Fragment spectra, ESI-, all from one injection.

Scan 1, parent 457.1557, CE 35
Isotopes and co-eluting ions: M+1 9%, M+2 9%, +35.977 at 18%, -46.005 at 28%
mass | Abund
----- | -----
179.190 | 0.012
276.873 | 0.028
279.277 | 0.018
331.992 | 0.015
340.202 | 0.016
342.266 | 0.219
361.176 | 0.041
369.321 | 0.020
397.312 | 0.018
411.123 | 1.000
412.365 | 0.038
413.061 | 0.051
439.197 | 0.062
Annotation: Tentative composition C17H29O14-. A better scan would help confirm this. Much of the strong signal is not assigned to this ion. Retention 1615 s.

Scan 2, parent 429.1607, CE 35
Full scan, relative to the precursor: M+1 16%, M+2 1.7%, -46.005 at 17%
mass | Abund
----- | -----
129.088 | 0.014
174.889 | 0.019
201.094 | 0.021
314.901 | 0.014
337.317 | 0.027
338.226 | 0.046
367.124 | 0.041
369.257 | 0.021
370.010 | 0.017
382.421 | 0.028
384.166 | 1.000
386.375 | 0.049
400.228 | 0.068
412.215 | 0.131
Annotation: Tentative composition C16H29O13-. This ion alone may not settle the call. Retention 1615 s.

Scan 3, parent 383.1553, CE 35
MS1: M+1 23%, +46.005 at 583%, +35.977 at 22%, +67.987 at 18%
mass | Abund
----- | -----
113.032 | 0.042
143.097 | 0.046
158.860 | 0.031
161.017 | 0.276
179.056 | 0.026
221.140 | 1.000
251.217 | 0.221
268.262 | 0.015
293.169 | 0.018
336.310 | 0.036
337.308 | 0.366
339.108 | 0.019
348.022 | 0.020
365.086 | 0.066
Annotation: Tentative composition C15H27O11-. A better scan would help confirm this. Retention 1615 s.
Peaks: 221.140 C10H21O5- (C5H6O6 lost)

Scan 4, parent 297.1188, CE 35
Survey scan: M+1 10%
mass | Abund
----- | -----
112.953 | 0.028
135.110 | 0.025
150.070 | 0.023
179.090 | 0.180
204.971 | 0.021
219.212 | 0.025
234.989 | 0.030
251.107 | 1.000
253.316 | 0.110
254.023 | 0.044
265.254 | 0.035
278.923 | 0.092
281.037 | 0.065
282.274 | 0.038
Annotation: Tentative composition C11H21O9-. Much of the strong signal is not assigned to this ion. Retention 1636 s.

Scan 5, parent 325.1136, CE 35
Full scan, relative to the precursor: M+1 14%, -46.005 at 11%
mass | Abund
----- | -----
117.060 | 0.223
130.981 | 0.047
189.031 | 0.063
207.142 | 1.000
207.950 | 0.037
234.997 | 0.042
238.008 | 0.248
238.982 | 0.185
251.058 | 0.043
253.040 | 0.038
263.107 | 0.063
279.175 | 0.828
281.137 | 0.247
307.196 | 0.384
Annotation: Tentative composition C12H21O10-. A better scan would help confirm this. Much of the strong signal is not assigned to this ion. Retention 1644 s.

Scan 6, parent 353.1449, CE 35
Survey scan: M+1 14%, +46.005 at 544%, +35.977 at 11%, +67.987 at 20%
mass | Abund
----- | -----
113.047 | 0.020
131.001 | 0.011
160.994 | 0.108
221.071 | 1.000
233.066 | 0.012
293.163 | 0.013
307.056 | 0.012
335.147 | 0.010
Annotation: Tentative composition C14H25O10-. Much of the strong signal is not assigned to this ion. Retention 1650 s.

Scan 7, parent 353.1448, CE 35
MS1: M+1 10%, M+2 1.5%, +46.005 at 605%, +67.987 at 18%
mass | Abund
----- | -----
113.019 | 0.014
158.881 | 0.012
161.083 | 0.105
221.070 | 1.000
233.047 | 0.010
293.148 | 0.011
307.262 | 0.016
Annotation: Tentative composition C14H25O10-. Much of the strong signal is not assigned to this ion. Retention 1652 s.

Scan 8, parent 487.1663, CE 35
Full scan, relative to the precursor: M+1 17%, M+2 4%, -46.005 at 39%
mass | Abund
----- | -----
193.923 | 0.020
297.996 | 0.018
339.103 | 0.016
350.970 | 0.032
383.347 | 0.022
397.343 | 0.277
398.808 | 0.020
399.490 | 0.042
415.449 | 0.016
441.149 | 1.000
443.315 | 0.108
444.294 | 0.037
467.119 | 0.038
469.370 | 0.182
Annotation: Tentative composition C18H31O15-. This ion alone may not settle the call. Much of the strong signal is not assigned to this ion. Retention 1654 s.

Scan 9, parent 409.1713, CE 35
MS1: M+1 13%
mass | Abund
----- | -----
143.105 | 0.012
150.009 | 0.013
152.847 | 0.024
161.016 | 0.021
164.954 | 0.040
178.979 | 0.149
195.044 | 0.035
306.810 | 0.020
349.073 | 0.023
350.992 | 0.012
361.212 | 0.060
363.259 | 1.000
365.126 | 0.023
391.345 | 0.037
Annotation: Ion formula C17H29O11-; adduct and structure open. A better scan would help confirm this. Much of the strong signal is not assigned to this ion. Retention 1674 s.

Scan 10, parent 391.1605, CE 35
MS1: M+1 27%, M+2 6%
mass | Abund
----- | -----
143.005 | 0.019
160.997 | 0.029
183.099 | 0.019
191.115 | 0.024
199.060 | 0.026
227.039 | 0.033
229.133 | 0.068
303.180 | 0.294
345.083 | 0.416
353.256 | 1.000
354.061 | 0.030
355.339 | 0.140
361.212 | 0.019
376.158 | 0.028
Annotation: Tentative composition C17H27O10-. This ion alone may not settle the call. Much of the strong signal is not assigned to this ion. Retention 1676 s.

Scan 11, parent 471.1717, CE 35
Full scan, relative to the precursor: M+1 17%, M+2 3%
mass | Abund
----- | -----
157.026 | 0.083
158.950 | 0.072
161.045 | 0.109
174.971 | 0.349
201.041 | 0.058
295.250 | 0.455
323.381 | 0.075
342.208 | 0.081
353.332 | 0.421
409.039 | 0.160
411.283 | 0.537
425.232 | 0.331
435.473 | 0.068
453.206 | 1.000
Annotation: Tentative composition C18H31O14-. Much of the strong signal is not assigned to this ion. Retention 1729 s.

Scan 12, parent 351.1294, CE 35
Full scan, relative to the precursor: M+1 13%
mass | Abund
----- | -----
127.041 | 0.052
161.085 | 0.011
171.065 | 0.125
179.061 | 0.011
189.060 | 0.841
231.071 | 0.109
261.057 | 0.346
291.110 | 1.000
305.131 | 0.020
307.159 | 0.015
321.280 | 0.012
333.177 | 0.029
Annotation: Tentative composition C14H23O10-. Retention 1734 s.
Peaks: 291.110 C12H19O8- (C2H4O2 lost); 231.071 C6H15O9- (C8H8O lost); 171.065 C8H11O4- (C6H12O6 lost)

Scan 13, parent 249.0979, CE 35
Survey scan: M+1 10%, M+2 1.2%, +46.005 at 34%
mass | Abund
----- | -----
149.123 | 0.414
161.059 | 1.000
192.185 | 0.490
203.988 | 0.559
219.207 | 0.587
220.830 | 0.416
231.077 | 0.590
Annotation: Tentative composition C10H17O7-. Much of the strong signal is not assigned to this ion. Retention 1741 s.

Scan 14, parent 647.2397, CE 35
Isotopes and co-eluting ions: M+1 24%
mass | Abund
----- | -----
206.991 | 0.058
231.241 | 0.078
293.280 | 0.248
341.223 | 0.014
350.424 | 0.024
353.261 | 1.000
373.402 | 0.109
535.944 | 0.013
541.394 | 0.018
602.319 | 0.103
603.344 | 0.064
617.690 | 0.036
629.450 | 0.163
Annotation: Ranked ion formulas (unconfirmed): C38H35N2O8- (score 0.15, explains 28%). Retention 1750 s.

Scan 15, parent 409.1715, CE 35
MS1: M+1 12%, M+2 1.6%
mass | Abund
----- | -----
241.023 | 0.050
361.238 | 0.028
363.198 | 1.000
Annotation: Ion formula C17H29O11-; adduct and structure open. A better scan would help confirm this. Much of the strong signal is not assigned to this ion. Retention 1751 s.

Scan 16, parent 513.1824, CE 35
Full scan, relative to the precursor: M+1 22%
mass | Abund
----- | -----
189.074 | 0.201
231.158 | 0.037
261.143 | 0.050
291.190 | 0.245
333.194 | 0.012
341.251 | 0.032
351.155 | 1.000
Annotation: Ranked ion formulas (unconfirmed): C28H28F3N2O2S- (score 0.58, explains 93%). The first would be C28H29F3N2O2S as [M-H]-. Retention 1753 s.

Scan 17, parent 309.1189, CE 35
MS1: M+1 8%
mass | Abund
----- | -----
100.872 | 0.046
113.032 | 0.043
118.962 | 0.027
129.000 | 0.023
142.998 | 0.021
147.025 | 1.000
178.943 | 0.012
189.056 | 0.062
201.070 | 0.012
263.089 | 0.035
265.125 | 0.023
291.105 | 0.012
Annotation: Ranked ion formulas (unconfirmed): C13H17N4O5- (score 0.08, explains 50%). Retention 1756 s.

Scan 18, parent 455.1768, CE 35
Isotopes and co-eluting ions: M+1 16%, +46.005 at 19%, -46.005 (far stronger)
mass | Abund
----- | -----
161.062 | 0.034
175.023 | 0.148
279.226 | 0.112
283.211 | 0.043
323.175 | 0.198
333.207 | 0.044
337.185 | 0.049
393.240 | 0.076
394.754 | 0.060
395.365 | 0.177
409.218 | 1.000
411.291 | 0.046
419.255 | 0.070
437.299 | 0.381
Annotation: Tentative composition C18H31O13-. This ion alone may not settle the call. Much of the strong signal is not assigned to this ion. Retention 1761 s.

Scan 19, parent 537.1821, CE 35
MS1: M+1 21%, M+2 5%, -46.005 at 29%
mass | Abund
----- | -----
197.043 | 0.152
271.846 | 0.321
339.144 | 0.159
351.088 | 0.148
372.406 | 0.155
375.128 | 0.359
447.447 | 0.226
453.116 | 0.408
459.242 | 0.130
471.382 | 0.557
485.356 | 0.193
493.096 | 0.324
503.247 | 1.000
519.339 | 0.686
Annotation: Tentative composition C22H33O15-. Much of the strong signal is not assigned to this ion. Retention 1762 s.

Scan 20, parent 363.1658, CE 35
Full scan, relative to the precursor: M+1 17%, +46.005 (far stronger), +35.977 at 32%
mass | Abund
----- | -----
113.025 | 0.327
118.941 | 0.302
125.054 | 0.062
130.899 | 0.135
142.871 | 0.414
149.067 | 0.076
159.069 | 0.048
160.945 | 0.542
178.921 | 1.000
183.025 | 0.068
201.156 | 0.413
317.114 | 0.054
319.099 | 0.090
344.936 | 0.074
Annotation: Tentative composition C16H27O9-. This ion alone may not settle the call. Much of the strong signal is not assigned to this ion. Retention 1766 s.

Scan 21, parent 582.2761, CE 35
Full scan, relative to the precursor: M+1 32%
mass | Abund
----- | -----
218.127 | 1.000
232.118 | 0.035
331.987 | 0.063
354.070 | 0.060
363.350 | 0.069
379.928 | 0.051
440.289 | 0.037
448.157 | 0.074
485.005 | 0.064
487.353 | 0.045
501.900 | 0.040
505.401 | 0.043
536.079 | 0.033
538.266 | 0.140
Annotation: Ranked ion formulas (unconfirmed): C33H39F3N3OS- (score 0.45, explains 52%). Retention 1770 s.

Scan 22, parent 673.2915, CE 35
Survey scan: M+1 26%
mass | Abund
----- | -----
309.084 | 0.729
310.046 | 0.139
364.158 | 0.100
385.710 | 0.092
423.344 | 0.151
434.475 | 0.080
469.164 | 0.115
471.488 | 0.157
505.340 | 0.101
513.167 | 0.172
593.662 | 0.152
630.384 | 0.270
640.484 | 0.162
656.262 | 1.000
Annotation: Ranked ion formulas (unconfirmed): C33H45N4O9S- (score 0.33, explains 56%). Retention 1771 s.

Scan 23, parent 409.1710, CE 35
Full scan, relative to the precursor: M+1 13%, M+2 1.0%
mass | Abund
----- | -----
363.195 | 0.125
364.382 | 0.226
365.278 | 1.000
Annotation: Tentative composition C17H29O11-. A better scan would help confirm this. Much of the strong signal is not assigned to this ion. Retention 1772 s.

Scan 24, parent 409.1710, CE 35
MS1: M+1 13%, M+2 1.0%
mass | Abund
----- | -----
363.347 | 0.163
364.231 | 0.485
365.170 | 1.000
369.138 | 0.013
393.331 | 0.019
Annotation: Tentative composition C17H29O11-. A better scan would help confirm this. Much of the strong signal is not assigned to this ion. Retention 1774 s.

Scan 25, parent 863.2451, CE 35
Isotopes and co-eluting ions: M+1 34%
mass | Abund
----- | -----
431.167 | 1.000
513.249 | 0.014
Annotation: Tentative composition C36H47O24-. A better scan would help confirm this. Retention 1781 s.
Peaks: 431.167 C30H23O3-

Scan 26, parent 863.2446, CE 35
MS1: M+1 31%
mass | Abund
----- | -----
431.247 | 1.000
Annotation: Tentative composition C36H47O24-. A better scan would help confirm this. Retention 1783 s.

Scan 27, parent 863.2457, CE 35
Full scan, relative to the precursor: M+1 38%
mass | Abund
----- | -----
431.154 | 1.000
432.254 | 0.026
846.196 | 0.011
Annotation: Tentative composition C36H47O24-. A better scan would help confirm this. Retention 1786 s.
Peaks: 431.154 C19H27O11-

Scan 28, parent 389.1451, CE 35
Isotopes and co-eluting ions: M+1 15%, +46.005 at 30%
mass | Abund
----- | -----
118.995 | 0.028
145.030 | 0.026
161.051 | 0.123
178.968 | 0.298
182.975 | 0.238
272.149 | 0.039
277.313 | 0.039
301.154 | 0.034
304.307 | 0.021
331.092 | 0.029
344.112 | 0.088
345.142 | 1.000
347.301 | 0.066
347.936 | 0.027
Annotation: Tentative composition C17H25O10-. This ion alone may not settle the call. Much of the strong signal is not assigned to this ion. Retention 1792 s.

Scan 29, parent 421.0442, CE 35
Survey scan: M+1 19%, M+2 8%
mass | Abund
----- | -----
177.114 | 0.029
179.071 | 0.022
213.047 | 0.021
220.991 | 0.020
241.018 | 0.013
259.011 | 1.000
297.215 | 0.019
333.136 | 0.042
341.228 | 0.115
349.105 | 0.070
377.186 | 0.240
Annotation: Tentative composition C15H17O12S-. Retention 1796 s.

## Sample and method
Listed for the study as a whole: Petroselinum crispum, blank sample
Mass spectrometer: LTQ-FT (Thermo Fisher Scientific)
Sample metadata: cultivar: Paramount; treatment: cultivation shelf grown; organism: Petroselinum crispum
Title: LC-MS analysis of parsley
Repository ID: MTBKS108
